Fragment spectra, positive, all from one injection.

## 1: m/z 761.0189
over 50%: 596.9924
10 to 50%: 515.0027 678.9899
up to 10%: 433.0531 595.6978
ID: Likely salt cluster ion: C18H27O18Na10+. This scan alone may not settle the call. RT 153 s.

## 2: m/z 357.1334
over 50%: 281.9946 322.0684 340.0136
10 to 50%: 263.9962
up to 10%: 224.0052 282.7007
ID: The ion is C12H25N2O8S+. This scan alone may not settle the call. Much of the strong signal is not assigned to this ion. RT 169 s.

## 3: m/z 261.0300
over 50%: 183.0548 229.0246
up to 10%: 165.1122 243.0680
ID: Reads as metal adduct ion. This scan alone may not settle the call. RT 147 s.

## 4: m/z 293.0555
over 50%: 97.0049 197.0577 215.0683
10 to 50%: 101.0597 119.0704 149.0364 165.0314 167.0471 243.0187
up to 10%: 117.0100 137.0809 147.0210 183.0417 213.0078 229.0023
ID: By mass alone: 119.0704 C5H11O3+. Tentative formulas, best first: C7H19O8P2+ (94% of fragment height). RT 146 s.

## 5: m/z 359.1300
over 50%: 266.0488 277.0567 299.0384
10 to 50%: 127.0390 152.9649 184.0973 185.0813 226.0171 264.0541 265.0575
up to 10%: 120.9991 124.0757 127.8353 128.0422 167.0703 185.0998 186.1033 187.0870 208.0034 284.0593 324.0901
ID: Tentative composition C12H25N2O8S+. The selected precursor is its M+2 isotope peak. RT 172 s.

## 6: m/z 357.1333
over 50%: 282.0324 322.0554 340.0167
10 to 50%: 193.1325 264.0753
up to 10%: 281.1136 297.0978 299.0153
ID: The ion is C12H25N2O8S+. This scan alone may not settle the call. Much of the strong signal is not assigned to this ion. RT 161 s.

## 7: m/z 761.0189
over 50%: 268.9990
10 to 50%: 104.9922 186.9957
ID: Likely salt cluster ion: C18H27O18Na10+. RT 153 s.

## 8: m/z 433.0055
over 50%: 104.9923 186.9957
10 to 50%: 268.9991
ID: Likely salt cluster ion: C10H15O10Na6+. RT 159 s.

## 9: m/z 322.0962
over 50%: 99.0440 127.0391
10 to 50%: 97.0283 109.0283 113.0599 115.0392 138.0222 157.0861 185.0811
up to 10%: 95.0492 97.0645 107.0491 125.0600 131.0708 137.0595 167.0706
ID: Tentative formulas, best first: C12H20NO7S+ (94% of fragment height). Assuming C12H20NO7S+: peaks explained: 185.0811 C9H13O4+, 167.0706 C9H11O3+, 157.0861 C8H13O3+, 138.0222 C3H8NO3S+, 131.0708 C6H11O3+, 127.0391 C6H7O3+, 125.0600 C7H9O2+, 115.0392 C5H7O3+, 113.0599 C6H9O2+, 109.0283 C6H5O2+, 99.0440 C5H7O2+, 97.0645 C6H9O+, 97.0283 C5H5O2+, 95.0492 C6H7O+. RT 176 s.

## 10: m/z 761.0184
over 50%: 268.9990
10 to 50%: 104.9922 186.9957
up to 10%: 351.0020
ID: Likely salt cluster ion: C18H27O18Na10+. RT 163 s.

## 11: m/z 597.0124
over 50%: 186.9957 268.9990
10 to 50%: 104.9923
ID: Likely salt cluster ion: C14H21O14Na8+. RT 159 s.

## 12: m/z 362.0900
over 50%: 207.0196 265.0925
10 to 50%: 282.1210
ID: [M+Na]+ of C12H21NO8S; probably topiramate, CC1(C)OC2COC3(COS(N)(=O)=O)OC(C)(C)OC3C2O1 or a near isomer. This scan alone may not settle the call. RT 155 s.
Candidates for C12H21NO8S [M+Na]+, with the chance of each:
  topiramate, CC1(C)OC2COC3(COS(N)(=O)=O)OC(C)(C)OC3C2O1: 0.86
  something else: 0.14
Fragment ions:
  m/z 265.0925 C10H17O8+

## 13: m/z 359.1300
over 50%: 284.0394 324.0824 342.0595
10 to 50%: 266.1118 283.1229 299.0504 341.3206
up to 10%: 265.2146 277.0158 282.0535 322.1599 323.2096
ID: Tentative composition C12H25N2O8S+. The selected precursor is its M+2 isotope peak. RT 172 s.

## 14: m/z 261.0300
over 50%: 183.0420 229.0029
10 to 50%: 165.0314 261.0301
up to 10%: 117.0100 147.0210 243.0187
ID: Reads as metal adduct ion. RT 147 s.

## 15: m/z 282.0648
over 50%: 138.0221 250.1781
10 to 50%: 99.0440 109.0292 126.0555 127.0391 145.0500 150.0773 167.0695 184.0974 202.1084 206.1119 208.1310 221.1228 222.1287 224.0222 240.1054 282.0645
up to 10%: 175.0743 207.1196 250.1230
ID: Tentative composition C9H16NO7S+. Another ion of the same compound would help confirm this. RT 174 s.

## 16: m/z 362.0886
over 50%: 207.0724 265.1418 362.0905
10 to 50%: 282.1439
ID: The ion is C12H21NNaO8S+. This scan alone may not settle the call. Much of the strong signal is not assigned to this ion. RT 171 s.

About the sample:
Mass spectrometer: LTQ Velos ETD
Run type: pooled QC
Method: LC-MS/MS lipidomics, positive mode
Study: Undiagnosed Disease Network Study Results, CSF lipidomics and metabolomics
